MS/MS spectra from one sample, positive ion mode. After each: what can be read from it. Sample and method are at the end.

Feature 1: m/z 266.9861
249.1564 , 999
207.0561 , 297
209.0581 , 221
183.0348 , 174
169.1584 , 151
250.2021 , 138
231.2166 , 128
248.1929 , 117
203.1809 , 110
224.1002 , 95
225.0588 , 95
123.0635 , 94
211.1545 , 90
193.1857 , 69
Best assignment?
Likely inorganic or metal-containing ion. This scan alone may not settle the call. (p = 0.78). Elutes at 5093 s.

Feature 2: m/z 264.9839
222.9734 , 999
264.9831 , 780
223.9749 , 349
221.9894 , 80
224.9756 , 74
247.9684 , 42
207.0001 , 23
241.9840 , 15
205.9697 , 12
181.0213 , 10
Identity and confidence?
Likely inorganic or metal-containing ion. (p = 0.80). Elutes at 5097 s.

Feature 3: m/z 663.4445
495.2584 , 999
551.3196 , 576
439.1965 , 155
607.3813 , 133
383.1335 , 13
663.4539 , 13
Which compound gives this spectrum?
Tentative formulas, best first: C38H63O9+, score 0.19. Losses from the precursor: C4H8 to 607.3813. Elutes at 5108 s.

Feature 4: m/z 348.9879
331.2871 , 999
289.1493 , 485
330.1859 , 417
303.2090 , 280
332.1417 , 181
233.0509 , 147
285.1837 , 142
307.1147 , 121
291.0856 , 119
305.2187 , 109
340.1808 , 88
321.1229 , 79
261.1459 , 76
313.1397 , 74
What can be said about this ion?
Likely inorganic or metal-containing ion. This scan alone may not settle the call. (p = 0.78). Elutes at 5111 s.

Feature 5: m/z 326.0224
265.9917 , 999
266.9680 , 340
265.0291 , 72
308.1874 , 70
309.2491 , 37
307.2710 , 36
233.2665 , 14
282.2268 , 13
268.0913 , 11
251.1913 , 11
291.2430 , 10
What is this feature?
Likely inorganic or metal-containing ion. This scan alone may not settle the call. (p = 0.78). Elutes at 5115 s.

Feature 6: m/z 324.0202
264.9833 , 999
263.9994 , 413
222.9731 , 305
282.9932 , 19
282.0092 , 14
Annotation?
Tentative formulas, best first: C9H10NO12+, score 0.74; C10H14NO7S2+, score 0.12. If right, neutral C9H9NO12, [M+H]+. Assuming C9H10NO12+: main product ions: 264.9833 C7H5O11+, 263.9994 C7H6NO10+, 222.9731 C5H3O10+. Losses from the precursor: C2H4O2 to 263.9994. Elutes at 5122 s.

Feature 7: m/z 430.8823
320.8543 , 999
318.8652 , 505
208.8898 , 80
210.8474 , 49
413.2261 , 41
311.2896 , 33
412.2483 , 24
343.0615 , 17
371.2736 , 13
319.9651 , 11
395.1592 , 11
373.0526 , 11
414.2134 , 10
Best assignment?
Likely inorganic or metal-containing ion. This scan alone may not settle the call. (p = 0.78). Elutes at 5140 s.

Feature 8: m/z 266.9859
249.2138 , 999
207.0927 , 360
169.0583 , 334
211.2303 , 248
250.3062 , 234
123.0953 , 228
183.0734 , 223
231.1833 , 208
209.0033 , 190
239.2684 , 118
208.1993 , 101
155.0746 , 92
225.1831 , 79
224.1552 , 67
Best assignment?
Likely inorganic or metal-containing ion. This scan alone may not settle the call. (p = 0.78). Elutes at 5155 s.

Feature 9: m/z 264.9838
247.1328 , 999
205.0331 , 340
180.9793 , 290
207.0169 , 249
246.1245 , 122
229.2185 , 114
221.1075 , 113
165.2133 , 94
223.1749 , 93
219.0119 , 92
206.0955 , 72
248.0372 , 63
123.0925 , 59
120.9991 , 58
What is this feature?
Likely inorganic or metal-containing ion. This scan alone may not settle the call. (p = 0.78). Elutes at 5160 s.

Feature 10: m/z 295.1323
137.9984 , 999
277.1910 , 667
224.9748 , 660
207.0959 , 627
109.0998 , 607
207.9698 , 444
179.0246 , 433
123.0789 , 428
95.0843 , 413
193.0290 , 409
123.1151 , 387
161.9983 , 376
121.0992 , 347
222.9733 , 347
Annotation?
Tentative composition C19H19O3+. This scan alone may not settle the call. Elutes at 5164 s.

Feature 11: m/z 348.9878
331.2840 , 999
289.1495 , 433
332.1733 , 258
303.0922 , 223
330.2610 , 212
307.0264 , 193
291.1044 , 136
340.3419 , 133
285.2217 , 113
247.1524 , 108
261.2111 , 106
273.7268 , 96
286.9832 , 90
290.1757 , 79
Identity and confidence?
Likely inorganic or metal-containing ion. This scan alone may not settle the call. (p = 0.78). Elutes at 5173 s.

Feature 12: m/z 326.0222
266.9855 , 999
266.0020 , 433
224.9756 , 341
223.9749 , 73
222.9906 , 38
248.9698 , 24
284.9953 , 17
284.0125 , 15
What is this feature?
Likely inorganic or metal-containing ion. (p = 0.80). Elutes at 5177 s.

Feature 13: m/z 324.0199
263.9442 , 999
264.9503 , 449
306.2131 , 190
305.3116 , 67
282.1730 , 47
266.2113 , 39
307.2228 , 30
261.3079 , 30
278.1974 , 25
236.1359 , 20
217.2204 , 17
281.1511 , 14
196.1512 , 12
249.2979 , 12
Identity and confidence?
Likely inorganic or metal-containing ion. This scan alone may not settle the call. (p = 0.76). Elutes at 5185 s.

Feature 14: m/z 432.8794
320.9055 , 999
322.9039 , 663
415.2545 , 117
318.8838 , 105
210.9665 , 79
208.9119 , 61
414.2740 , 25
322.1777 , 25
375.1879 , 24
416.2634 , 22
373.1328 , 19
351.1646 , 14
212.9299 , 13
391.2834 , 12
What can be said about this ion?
Likely inorganic or metal-containing ion. (p = 0.80). Elutes at 5195 s.

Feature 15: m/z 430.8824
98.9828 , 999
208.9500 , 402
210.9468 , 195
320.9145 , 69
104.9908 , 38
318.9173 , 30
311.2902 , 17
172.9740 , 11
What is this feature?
Likely inorganic or metal-containing ion. (p = 0.80). Elutes at 5200 s.

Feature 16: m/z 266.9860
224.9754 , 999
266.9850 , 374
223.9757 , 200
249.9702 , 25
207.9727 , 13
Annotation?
Likely inorganic or metal-containing ion. (p = 0.80). Elutes at 5216 s.

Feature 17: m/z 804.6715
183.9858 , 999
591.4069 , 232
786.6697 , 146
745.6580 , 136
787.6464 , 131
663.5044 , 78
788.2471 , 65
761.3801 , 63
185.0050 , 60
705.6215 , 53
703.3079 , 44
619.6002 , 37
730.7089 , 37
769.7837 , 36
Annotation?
Tentative composition C49H90NO7+. This scan alone may not settle the call. Elutes at 5220 s.

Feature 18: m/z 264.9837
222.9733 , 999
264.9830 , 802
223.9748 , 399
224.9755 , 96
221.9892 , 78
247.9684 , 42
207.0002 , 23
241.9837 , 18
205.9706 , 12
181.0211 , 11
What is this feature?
Likely inorganic or metal-containing ion. (p = 0.80). Elutes at 5221 s.

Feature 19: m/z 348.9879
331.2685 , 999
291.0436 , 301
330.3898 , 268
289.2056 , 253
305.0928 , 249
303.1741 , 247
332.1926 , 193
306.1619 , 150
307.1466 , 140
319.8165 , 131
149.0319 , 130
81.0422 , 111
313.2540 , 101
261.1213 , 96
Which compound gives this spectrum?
Likely inorganic or metal-containing ion. This scan alone may not settle the call. (p = 0.78). Elutes at 5234 s.

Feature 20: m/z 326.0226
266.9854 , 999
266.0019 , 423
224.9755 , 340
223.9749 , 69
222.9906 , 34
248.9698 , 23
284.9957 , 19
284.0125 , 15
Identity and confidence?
Likely inorganic or metal-containing ion. (p = 0.80). Elutes at 5238 s.

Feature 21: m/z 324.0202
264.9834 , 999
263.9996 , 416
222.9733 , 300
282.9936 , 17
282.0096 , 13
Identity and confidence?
Tentative formulas, best first: C9H10NO12+, score 0.70; C10H14NO7S2+, score 0.16. If right, neutral C9H9NO12, [M+H]+. Assuming C9H10NO12+: fragment formulas: 264.9834 C7H5O11+, 263.9996 C7H6NO10+, 222.9733 C5H3O10+. Losses from the precursor: C2H4O2 to 263.9996. Elutes at 5245 s.

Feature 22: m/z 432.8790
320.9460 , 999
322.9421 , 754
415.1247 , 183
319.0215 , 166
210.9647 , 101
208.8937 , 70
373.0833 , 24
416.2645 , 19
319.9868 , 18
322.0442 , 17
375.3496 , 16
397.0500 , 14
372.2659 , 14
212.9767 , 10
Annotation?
Likely inorganic or metal-containing ion. This scan alone may not settle the call. (p = 0.74). Elutes at 5257 s.

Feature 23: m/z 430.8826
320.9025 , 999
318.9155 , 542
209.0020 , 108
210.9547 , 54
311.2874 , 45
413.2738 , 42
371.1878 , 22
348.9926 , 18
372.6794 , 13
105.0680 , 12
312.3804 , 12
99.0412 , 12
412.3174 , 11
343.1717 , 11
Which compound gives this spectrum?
Likely inorganic or metal-containing ion. This scan alone may not settle the call. (p = 0.78). Elutes at 5263 s.

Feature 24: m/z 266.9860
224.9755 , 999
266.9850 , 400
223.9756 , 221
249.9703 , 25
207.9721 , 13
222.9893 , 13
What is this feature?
Likely inorganic or metal-containing ion. (p = 0.80). Elutes at 5278 s.

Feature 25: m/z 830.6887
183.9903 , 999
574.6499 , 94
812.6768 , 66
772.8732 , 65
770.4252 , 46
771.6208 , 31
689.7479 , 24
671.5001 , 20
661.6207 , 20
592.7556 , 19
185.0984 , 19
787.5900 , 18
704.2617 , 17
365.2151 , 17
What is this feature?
Tentative composition C51H92NO7+. This scan alone may not settle the call. Some main peaks are unassigned, so the spectrum may be mixed. Elutes at 5279 s.

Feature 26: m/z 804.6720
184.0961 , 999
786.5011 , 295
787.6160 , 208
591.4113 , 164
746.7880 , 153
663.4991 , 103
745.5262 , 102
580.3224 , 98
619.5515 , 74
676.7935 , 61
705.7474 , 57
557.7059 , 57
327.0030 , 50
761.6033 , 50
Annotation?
Tentative composition C49H90NO7+. Elutes at 5282 s.

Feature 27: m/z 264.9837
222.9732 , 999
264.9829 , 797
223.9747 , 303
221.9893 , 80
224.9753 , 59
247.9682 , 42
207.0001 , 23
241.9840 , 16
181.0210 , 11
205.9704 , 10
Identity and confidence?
Likely inorganic or metal-containing ion. (p = 0.80). Elutes at 5283 s.

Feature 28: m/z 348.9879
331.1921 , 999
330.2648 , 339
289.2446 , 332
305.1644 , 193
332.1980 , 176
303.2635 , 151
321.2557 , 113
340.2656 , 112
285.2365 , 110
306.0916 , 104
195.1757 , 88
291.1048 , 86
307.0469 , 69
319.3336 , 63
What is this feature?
Likely inorganic or metal-containing ion. This scan alone may not settle the call. (p = 0.78). Elutes at 5296 s.

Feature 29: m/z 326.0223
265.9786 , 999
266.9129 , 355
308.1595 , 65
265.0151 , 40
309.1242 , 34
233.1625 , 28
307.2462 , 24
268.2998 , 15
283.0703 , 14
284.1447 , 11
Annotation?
Likely inorganic or metal-containing ion. This scan alone may not settle the call. (p = 0.76). Elutes at 5301 s.

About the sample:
Organism or sample type: Homo sapiens
Instrument: LTQ Orbitrap Velos
Sample metadata: extract: MPLEx chloroform/methanol, organic phase (lipids); material: cultured lung cells, lipid extract; treatment: mock infection; method: lipidomics LC-MS/MS, positive mode, C18 column, LTQ Orbitrap Velos; strain: Calu-3; time: 12 h
Study: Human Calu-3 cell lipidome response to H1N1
Keywords: omics, lipidomics, H7N9
MassIVE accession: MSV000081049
